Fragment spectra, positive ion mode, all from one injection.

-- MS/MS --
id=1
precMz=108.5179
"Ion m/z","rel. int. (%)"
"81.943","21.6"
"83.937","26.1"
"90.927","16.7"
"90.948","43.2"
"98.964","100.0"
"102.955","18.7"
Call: Likely inorganic or metal-containing ion. (p = 0.80). RT = 732 s

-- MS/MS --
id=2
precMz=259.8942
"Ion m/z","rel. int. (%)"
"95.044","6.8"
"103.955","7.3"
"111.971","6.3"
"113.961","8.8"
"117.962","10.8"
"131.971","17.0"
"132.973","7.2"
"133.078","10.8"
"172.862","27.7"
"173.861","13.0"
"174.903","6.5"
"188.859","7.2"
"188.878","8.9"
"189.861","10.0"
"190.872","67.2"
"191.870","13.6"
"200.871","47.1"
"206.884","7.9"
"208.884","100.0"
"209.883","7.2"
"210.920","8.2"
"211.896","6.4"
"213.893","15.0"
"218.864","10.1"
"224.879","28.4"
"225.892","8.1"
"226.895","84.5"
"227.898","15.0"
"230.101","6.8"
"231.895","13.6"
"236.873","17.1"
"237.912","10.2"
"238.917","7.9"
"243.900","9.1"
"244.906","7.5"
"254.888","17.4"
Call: Likely inorganic or metal-containing ion. (p = 0.80). RT = 736 s

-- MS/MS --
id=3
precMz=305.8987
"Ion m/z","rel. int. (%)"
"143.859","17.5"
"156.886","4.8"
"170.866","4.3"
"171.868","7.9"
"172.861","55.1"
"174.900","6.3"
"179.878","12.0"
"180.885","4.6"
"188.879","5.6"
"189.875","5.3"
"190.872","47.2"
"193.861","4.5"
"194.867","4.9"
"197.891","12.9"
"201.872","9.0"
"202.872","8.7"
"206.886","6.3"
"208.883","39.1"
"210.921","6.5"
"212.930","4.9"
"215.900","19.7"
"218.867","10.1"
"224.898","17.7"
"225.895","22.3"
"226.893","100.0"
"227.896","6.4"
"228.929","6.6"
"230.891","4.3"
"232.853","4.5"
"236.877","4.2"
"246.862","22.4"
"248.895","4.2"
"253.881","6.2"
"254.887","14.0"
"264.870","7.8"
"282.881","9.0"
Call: Likely inorganic or metal-containing ion. (p = 0.80). RT = 740 s

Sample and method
Sample origin: Mus musculus
Instrument: impact
Material: caecum tissue
Extract: methanol-water (1:1)
Health: healthy
Method: C18 RP-UHPLC, Bruker Maxis Impact, positive ESI
Data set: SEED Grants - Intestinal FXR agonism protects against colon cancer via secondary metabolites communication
